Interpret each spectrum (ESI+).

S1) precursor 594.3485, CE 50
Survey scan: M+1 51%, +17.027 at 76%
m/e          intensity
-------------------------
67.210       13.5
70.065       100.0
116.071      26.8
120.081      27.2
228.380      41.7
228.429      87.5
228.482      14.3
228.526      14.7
Ion formula probably C29H48N5O8+. A better scan would help confirm this. Some main peaks are unassigned, so the spectrum may be mixed. tR 4.3 min.

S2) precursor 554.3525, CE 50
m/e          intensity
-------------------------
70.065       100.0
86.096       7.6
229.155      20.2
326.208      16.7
Likely formula C27H47N5O7 ([M+H]+, ion C27H48N5O7+). Estimated probability 0.79. tR 4.3 min.
Peaks:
  m/z 70.065 C4H8N+
  m/z 86.096 C5H12N+
  m/z 326.208 C16H28N3O4+

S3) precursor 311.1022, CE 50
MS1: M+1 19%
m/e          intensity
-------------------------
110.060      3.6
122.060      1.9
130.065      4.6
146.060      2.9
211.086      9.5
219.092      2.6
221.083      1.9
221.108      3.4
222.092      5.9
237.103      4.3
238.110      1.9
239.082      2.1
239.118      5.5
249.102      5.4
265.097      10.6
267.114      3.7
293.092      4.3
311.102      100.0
Likely formula C17H14N2O4 ([M+H]+, ion C17H15N2O4+). Estimated probability 0.86. tR 4.6 min.
Peaks:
  m/z 110.060 C6H8NO+
  m/z 122.060 C7H8NO+
  m/z 130.065 C9H8N+
  m/z 146.060 C9H8NO+
  m/z 211.086 C13H11N2O+
  m/z 219.092 C15H11N2+ (C2H4O4 lost)
  m/z 221.083 C15H11NO+•
  m/z 221.108 C15H13N2+ (C2H2O4 lost)
  m/z 222.092 C15H12NO+ (C2H3NO3 lost)
  m/z 238.110 C15H14N2O+•
  m/z 239.082 C14H11N2O2+ (C3H4O2 lost)
  m/z 239.118 C15H15N2O+ (C2O3 lost)
  m/z 249.102 C16H13N2O+ (CH2O3 lost)
  m/z 265.097 C16H13N2O2+ (CH2O2 lost)
  m/z 293.092 C17H13N2O3+ (H2O lost)
  m/z 311.102 C17H15N2O4+ (precursor)

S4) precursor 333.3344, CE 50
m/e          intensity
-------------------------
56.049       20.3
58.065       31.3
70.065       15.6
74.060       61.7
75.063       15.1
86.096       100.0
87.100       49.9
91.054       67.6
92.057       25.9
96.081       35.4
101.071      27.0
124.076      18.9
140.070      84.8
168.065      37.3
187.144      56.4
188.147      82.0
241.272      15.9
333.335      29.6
Ion formula probably C23H42N+. The selected precursor is its M+1 isotope peak. The spectrum may be mixed. tR 4.7 min.

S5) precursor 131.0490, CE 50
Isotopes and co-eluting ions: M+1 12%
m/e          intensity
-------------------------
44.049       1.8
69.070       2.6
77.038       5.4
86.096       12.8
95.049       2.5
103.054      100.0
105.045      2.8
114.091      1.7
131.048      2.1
Neutral losses: CO to 103.054. Fragments with one fitting formula: 103.054 C8H7+, 77.038 C6H5+. tR 4.8 min.

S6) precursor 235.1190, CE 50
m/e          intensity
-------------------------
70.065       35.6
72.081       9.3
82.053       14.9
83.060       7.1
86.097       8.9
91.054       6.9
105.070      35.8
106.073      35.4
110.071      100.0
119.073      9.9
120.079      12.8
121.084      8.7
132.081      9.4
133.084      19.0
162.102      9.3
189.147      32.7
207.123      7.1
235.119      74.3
[M+H]+ of C11H14N4O2; best candidate, uncertain: Cyclo(his-pro), O=C1C(Cc2cnc[nH]2)N=C(O)C2CCCN12. Class: Carboxylic acids and derivatives. Estimated probability 0.69. tR 4.9 min.
Possible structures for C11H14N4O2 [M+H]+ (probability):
  0.69 Cyclo(his-pro), O=C1C(Cc2cnc[nH]2)N=C(O)C2CCCN12
  0.04 CC1CC2NC(=O)C(Cc3cnc[nH]3)N2C1=O (in silico)
  0.27 other
Peaks:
  m/z 70.065 C4H8N+
  m/z 72.081 C4H10N+
  m/z 83.060 C4H7N2+
  m/z 86.097 C5H12N+
  m/z 91.054 C7H7+
  m/z 105.070 C8H9+
  m/z 110.071 C5H8N3+
  m/z 132.081 C9H10N+
  m/z 162.102 C9H12N3+ (C2H3NO2 lost)
  m/z 235.119 C11H15N4O2+ (precursor)

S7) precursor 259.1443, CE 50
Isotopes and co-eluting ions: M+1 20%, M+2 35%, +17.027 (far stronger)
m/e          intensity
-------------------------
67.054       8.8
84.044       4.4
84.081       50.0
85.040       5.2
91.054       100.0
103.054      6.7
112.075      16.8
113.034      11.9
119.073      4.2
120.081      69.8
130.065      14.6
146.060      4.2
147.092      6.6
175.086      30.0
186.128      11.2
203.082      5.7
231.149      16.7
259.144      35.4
Likely formula C15H18N2O2 ([M+H]+, ion C15H19N2O2+). Class: Carboxylic acids and derivatives. Estimated probability 0.80. tR 5.3 min.
Peaks:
  m/z 67.054 C5H7+
  m/z 84.044 C4H6NO+
  m/z 84.081 C5H10N+
  m/z 85.040 C3H5N2O+
  m/z 91.054 C7H7+
  m/z 103.054 C8H7+
  m/z 112.075 C6H10NO+
  m/z 113.034 C4H5N2O2+
  m/z 120.081 C8H10N+
  m/z 130.065 C9H8N+
  m/z 146.060 C9H8NO+
  m/z 147.092 C9H11N2+
  m/z 175.086 C10H11N2O+ (C5H8O lost)
  m/z 186.128 C13H16N+ (C2H3NO2 lost)
  m/z 203.082 C11H11N2O2+ (C4H8 lost)
  m/z 231.149 C14H19N2O+ (CO lost)
  m/z 259.144 C15H19N2O2+ (precursor)

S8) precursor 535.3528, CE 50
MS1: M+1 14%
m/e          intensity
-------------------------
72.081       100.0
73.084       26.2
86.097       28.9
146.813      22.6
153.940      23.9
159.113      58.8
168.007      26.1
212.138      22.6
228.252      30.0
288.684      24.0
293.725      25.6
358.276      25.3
Fragments with one fitting formula: 159.113 C7H15N2O2+, 86.097 C5H12N+, 72.081 C4H10N+. Possible markers: 86.097 (leucine or isoleucine immonium). tR 5.4 min.

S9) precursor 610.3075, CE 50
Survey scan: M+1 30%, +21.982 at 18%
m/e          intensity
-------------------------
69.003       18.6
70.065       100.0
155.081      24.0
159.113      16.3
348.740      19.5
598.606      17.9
Fragments with one fitting formula: 159.113 C7H15N2O2+, 155.081 C7H11N2O2+, 70.065 C4H8N+. Possible markers: 70.065 (proline immonium). tR 5.4 min.

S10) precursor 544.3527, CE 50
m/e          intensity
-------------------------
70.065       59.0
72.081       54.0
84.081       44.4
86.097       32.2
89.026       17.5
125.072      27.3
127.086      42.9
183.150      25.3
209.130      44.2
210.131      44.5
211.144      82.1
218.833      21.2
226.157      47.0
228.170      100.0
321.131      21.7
Fragments with one fitting formula: 127.086 C6H11N2O+, 86.097 C5H12N+, 84.081 C5H10N+, 72.081 C4H10N+, 70.065 C4H8N+. Possible markers: 86.097 (leucine or isoleucine immonium), 84.081 (lysine or pipecolate immonium), 70.065 (proline immonium). tR 5.4 min.

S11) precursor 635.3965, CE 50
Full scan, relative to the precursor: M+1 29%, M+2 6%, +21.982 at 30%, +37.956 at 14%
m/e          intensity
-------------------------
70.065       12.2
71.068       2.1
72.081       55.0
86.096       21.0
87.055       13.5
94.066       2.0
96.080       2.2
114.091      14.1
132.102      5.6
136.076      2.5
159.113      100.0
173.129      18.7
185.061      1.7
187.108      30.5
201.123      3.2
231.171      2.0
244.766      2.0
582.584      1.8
Likely formula C14H27N3O5 ([2M+H]+, ion C28H55N6O10+). This ion alone may not settle the call. Estimated probability 0.86. tR 5.5 min.
Peaks:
  m/z 70.065 C4H8N+
  m/z 72.081 C4H10N+
  m/z 86.096 C5H12N+
  m/z 87.055 C3H7N2O+
  m/z 114.091 C6H12NO+
  m/z 132.102 C6H14NO2+
  m/z 159.113 C7H15N2O2+
  m/z 173.129 C8H17N2O2+
  m/z 187.108 C8H15N2O3+

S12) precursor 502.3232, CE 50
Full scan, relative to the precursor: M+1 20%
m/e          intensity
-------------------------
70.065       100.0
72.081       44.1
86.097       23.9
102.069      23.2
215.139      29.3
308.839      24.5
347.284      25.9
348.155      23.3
Ion formula probably C23H44N5O7+. This spectrum alone may not be enough to confirm it. Estimated probability 0.78. tR 5.9 min.
Peaks:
  m/z 70.065 C4H8N+
  m/z 72.081 C4H10N+
  m/z 86.097 C5H12N+
  m/z 215.139 C10H19N2O3+

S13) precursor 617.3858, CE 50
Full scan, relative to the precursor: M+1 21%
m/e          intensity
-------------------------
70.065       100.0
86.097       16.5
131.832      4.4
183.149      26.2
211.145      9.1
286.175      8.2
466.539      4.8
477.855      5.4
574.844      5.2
Fragments with one fitting formula: 86.097 C5H12N+, 70.065 C4H8N+. Possible markers: 86.097 (leucine or isoleucine immonium), 70.065 (proline immonium). tR 6.0 min.

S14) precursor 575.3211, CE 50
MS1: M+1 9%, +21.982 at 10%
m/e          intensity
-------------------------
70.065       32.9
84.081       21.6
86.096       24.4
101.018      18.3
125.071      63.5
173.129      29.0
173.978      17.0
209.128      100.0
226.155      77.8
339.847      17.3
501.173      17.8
Fragments with one fitting formula: 125.071 C6H9N2O+, 86.096 C5H12N+, 84.081 C5H10N+, 70.065 C4H8N+. Possible markers: 86.096 (leucine or isoleucine immonium), 84.081 (lysine or pipecolate immonium), 70.065 (proline immonium). tR 6.1 min.

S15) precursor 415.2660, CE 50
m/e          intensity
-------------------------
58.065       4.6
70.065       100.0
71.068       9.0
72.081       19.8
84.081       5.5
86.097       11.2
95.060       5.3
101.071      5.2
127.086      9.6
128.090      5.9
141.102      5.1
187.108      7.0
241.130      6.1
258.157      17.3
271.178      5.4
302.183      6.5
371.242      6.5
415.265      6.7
Candidate ion formulas, none certain: C18H35N6O5+, score 0.29. Fragments with one fitting formula: 141.102 C7H13N2O+, 127.086 C6H11N2O+, 101.071 C4H9N2O+, 95.060 C5H7N2+, 86.097 C5H12N+, 84.081 C5H10N+, 72.081 C4H10N+, 70.065 C4H8N+. Possible markers: 70.065 (proline immonium). The spectrum may be mixed. tR 6.4 min.

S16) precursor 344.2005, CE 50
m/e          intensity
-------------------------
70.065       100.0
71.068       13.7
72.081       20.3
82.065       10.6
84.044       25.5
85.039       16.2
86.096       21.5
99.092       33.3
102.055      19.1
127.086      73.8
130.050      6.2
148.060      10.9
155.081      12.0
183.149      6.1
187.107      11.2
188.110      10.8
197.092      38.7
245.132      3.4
Likely formula C15H26N4O5 ([M+H]+, ion C15H27N4O5+). Class: Polypeptides. The selected precursor is its M+1 isotope peak. Estimated probability 0.93. The spectrum may be mixed. tR 6.8 min.

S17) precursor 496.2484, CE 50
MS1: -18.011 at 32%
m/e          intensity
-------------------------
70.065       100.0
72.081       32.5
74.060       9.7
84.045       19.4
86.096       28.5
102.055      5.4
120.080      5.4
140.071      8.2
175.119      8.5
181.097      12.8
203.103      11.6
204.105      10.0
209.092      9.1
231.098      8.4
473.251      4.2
Likely formula C23H34N4O8 ([M+H]+, ion C23H35N4O8+). The selected precursor is its M+1 isotope peak. Estimated probability 0.88. tR 7.1 min.

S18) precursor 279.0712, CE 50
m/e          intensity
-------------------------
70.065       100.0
Ion formula probably C9H17KN2NaO4+. This ion alone may not settle the call. Estimated probability 0.79. The spectrum may be mixed. tR 7.2 min.
Peaks:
  m/z 70.065 C4H8N+

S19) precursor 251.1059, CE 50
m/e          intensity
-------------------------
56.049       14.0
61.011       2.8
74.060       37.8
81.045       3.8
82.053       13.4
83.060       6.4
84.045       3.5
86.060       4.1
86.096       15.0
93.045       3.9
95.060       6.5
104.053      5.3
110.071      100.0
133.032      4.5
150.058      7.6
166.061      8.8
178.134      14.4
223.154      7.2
Ion formula probably C9H19N2O4S+. The spectrum may be mixed. tR 7.4 min.

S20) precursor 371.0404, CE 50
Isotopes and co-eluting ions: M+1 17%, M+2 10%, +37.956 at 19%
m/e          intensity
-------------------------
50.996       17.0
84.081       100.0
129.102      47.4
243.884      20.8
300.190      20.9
Fragments with one fitting formula: 129.102 C6H13N2O+, 84.081 C5H10N+. Possible markers: 84.081 (lysine or pipecolate immonium). tR 7.6 min.

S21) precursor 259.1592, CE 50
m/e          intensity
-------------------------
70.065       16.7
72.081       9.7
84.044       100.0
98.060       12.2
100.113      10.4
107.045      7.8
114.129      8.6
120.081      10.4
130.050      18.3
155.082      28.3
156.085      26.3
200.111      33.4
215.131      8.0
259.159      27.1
Likely formula C10H19N5O3 ([M+H]+, ion C10H20N5O3+). The selected precursor is its M+1 isotope peak. Estimated probability 0.91. The spectrum may be mixed. tR 7.6 min.

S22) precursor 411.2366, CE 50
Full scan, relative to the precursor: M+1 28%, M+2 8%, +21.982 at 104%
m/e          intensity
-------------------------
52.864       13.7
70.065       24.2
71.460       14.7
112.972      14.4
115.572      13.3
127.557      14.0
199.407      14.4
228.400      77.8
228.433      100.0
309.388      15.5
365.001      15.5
Ion formula C18H36KN4O4+; adduct and structure open. This ion alone may not settle the call. Some main peaks are unassigned, so the spectrum may be mixed. tR 7.7 min.

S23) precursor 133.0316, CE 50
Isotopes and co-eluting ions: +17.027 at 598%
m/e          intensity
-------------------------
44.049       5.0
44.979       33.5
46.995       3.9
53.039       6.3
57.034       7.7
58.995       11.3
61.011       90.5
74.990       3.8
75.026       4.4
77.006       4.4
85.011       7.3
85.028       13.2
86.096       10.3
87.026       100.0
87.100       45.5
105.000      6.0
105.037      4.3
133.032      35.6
Neutral losses: CH2O2 to 87.026, CH4S to 85.028. Fragments with one fitting formula: 85.028 C4H5O2+, 57.034 C3H5O+, 53.039 C4H5+. tR 7.8 min.

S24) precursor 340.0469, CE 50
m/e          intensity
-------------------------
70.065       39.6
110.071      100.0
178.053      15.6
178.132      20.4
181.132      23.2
Fragments with one fitting formula: 110.071 C5H8N3+, 70.065 C4H8N+. Possible markers: 110.071 (histidine immonium), 70.065 (proline immonium). tR 8.2 min.

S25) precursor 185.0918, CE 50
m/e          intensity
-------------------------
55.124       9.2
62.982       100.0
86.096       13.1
Ion formula C8H13N2O3+; adduct and structure open. A better scan would help confirm this. The spectrum may be mixed. tR 8.2 min.

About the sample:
Organism or sample type: Escherichia coli
MS platform: Thermo Orbitrap Exploris 240
Dose: 4x MIC
Strain: clinical isolate
Time: 2 h
Material: culture supernatant
Title: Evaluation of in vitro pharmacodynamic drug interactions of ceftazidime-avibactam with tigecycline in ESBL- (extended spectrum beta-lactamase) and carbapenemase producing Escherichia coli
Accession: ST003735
